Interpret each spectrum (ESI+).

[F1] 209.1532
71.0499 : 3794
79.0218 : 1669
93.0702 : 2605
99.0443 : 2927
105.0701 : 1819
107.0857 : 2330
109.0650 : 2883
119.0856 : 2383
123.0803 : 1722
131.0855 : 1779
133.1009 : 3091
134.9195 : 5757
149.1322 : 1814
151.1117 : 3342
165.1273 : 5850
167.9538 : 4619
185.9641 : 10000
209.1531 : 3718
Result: The ion is C13H21O2+. Confidence 0.99. Eluted at 2.2 min.
Peak formulas, by exact mass: m/z 209.1531 precursor | m/z 165.1273 C11H17O+ | m/z 151.1117 C10H15O+ | m/z 149.1322 C11H17+ | m/z 133.1009 C10H13+ | m/z 131.0855 C10H11+ | m/z 123.0803 C8H11O+ | m/z 119.0856 C9H11+ | m/z 109.0650 C7H9O+ | m/z 107.0857 C8H11+ | m/z 105.0701 C8H9+ | m/z 99.0443 C5H7O2+ | m/z 93.0702 C7H9+ | m/z 71.0499 C4H7O+

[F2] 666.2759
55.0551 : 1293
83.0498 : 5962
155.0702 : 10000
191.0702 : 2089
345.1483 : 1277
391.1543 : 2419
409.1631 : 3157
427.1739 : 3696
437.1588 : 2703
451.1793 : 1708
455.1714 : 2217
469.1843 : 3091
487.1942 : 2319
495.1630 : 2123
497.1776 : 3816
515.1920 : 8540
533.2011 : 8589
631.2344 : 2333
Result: Low-mass fragments fit 83.0498 C5H7O+, 55.0551 C4H7+. Eluted at 2.2 min.

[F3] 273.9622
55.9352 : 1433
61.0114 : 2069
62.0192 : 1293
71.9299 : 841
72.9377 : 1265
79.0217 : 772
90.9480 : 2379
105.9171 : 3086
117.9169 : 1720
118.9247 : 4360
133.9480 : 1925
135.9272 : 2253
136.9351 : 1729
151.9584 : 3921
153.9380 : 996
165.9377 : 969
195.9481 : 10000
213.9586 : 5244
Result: Reads as inorganic or metal-containing ion. Confidence 0.80. Eluted at 2.2 min.

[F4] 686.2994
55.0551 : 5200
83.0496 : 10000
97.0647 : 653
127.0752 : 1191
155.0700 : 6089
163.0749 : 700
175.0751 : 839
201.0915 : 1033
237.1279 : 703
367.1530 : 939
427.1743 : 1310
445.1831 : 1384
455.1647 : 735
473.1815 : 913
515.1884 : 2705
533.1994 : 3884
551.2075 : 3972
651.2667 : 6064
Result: Losses from the precursor: H2O + NH3 to 651.2667. Low-mass fragments fit 83.0496 C5H7O+, 55.0551 C4H7+. Eluted at 2.2 min.

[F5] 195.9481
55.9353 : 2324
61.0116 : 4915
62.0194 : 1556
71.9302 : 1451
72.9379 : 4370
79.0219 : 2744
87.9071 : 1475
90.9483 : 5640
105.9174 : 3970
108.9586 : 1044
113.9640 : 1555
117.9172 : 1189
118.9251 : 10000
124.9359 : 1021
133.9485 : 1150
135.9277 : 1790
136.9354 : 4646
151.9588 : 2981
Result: Reads as inorganic or metal-containing ion. Confidence 0.80. Eluted at 2.2 min.

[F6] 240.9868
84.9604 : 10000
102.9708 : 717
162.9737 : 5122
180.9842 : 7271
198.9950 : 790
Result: Reads as inorganic or metal-containing ion. Confidence 0.80. Eluted at 2.2 min.

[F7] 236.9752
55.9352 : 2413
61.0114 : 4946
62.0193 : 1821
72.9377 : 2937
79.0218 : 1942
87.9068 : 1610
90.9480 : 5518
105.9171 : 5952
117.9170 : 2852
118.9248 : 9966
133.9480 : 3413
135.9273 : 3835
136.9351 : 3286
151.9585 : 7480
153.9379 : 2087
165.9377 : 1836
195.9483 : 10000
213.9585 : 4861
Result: Reads as inorganic or metal-containing ion. Confidence 0.80. Eluted at 2.2 min.

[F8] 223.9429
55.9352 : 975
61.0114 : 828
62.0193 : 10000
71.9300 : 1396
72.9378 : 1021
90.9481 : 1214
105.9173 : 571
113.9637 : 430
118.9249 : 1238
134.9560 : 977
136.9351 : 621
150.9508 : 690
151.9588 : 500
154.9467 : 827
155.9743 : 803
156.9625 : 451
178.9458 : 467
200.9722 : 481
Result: Reads as inorganic or metal-containing ion. Confidence 0.80. Eluted at 2.2 min.

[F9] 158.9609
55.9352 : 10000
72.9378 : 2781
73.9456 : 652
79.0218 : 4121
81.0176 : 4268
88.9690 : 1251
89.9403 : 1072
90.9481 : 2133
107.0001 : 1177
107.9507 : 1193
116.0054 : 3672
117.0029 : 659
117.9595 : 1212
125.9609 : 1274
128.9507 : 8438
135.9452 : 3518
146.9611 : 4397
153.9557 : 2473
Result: Reads as inorganic or metal-containing ion. Confidence 0.80. Eluted at 2.2 min.

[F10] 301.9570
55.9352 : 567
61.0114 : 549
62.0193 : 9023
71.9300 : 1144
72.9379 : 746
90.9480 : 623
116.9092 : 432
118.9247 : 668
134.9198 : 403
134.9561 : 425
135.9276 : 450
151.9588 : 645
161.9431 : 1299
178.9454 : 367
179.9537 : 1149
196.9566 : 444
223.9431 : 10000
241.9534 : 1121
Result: Reads as inorganic or metal-containing ion. Confidence 0.80. Eluted at 2.2 min.

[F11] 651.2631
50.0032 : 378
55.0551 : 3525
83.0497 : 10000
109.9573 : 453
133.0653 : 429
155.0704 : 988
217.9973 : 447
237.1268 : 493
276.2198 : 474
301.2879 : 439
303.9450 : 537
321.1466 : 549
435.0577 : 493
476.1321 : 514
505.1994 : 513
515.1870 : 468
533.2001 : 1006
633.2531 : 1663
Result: Losses from the precursor: H2O to 633.2531. Low-mass fragments fit 83.0497 C5H7O+, 55.0551 C4H7+. Eluted at 2.2 min.

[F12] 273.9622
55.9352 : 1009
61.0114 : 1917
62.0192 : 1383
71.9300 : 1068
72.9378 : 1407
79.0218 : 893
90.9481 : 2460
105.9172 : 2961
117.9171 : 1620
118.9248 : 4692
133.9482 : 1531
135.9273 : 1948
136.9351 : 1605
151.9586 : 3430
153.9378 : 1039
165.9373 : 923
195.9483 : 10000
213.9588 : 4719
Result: Reads as inorganic or metal-containing ion. Confidence 0.80. Eluted at 2.3 min.

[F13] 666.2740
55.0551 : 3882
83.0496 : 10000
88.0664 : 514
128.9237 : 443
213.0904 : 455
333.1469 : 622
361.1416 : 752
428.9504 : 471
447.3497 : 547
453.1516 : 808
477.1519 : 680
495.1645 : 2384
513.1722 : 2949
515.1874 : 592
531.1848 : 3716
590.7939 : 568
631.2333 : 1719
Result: Low-mass fragments fit 83.0496 C5H7O+, 55.0551 C4H7+. Eluted at 2.3 min.

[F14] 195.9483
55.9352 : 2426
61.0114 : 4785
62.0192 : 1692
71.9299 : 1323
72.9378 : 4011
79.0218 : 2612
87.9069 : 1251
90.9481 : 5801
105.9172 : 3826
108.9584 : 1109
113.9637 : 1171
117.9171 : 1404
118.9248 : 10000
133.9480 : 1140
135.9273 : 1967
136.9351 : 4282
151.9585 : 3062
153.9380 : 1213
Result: Reads as inorganic or metal-containing ion. Confidence 0.80. Eluted at 2.3 min.

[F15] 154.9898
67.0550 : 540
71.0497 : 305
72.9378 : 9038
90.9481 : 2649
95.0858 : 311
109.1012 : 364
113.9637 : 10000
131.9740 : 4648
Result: Reads as inorganic or metal-containing ion. Confidence 0.80. Eluted at 2.3 min.

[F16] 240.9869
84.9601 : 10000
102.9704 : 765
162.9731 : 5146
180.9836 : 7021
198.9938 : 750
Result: Reads as inorganic or metal-containing ion. Confidence 0.80. Eluted at 2.3 min.

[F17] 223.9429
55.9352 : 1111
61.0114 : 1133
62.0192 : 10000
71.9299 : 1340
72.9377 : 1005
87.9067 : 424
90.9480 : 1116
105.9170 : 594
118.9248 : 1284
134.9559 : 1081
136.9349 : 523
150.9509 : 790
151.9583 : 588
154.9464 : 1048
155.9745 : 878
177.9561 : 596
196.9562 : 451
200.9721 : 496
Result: Reads as inorganic or metal-containing ion. Confidence 0.80. Eluted at 2.3 min.

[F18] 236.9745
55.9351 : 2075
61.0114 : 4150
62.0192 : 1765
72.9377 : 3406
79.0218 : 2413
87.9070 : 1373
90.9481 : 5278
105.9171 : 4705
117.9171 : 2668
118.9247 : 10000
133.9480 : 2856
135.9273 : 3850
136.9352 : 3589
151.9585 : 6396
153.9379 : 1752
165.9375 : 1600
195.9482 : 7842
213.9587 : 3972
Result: Reads as inorganic or metal-containing ion. Confidence 0.80. Eluted at 2.3 min.

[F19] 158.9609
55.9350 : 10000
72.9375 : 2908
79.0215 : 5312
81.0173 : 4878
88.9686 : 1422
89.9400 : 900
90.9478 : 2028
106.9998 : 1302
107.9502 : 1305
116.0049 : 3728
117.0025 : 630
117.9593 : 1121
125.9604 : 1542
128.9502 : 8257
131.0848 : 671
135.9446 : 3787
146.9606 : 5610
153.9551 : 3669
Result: Reads as inorganic or metal-containing ion. Confidence 0.80. Eluted at 2.3 min.

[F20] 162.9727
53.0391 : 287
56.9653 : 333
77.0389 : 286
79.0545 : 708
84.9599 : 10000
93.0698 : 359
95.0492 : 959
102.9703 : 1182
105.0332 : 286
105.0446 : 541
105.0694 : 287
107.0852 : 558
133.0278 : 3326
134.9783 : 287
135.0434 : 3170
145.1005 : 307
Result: Reads as calcium adduct ion (CaC3H7O3S+). Confidence 0.60. Eluted at 2.3 min.

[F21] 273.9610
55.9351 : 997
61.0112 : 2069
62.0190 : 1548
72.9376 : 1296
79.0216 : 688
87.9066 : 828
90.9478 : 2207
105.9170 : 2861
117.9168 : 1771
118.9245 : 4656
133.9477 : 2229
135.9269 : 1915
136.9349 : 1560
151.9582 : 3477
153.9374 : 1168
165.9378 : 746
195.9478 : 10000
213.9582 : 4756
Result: Reads as inorganic or metal-containing ion. Confidence 0.80. Eluted at 2.3 min.

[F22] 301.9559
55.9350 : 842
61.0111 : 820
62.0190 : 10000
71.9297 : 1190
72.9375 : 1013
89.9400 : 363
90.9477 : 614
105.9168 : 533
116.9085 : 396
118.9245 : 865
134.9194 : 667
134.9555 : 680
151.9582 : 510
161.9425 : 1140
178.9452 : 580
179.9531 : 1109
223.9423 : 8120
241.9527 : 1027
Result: Reads as inorganic or metal-containing ion. Confidence 0.80. Eluted at 2.3 min.

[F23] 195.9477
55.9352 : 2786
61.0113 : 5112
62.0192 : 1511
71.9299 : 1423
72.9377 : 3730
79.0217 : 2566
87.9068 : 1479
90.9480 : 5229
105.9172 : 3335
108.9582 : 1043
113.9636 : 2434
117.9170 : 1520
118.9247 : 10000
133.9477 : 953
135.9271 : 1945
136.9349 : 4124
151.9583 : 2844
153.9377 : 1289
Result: Reads as inorganic or metal-containing ion. Confidence 0.80. Eluted at 2.3 min.

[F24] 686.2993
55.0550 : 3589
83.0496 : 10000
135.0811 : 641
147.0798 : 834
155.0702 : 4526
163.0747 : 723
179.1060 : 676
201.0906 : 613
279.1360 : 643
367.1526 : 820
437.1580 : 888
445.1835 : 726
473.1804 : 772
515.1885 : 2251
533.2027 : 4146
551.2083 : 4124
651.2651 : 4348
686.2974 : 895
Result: Losses from the precursor: H2O + NH3 to 651.2651. Low-mass fragments fit 135.0811 C9H11O+, 83.0496 C5H7O+, 55.0550 C4H7+. Eluted at 2.3 min.

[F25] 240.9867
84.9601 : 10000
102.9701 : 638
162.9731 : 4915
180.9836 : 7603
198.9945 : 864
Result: Reads as inorganic or metal-containing ion. Confidence 0.80. Eluted at 2.3 min.

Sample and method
Species: Astrotrichilia valiandra
Instrument: Q Exactive
Preparation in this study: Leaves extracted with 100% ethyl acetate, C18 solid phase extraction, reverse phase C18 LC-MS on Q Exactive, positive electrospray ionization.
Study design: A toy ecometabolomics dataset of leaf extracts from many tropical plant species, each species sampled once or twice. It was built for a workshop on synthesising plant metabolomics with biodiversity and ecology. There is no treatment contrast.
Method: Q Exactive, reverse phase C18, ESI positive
Material: leaves
Extract: ethyl acetate (100%)
Study: sdiv ecometabolomics toydataset
Keywords: ecometabolomics
Accession: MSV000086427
